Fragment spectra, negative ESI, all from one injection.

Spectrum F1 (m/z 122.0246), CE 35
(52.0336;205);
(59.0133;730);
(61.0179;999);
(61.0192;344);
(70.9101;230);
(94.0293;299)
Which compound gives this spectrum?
Ion formula C6H4NO2-; adduct and structure open. A better scan would help confirm this. tR 7.9 min.

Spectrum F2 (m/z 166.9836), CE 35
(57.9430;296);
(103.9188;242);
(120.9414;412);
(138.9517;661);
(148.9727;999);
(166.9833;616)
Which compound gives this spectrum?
Likely inorganic or metal-containing ion. tR 7.9 min.

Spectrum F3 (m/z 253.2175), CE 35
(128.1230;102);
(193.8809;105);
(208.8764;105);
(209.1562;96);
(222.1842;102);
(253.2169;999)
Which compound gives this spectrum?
Tentative composition C16H29O2-. tR 7.9 min.

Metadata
Organism: Vibrio cholerae
Acquired on: Thermo Fusion Orbitrap
Material: bacterial cells
Strain: N16961 background
Method: hilic neg
Run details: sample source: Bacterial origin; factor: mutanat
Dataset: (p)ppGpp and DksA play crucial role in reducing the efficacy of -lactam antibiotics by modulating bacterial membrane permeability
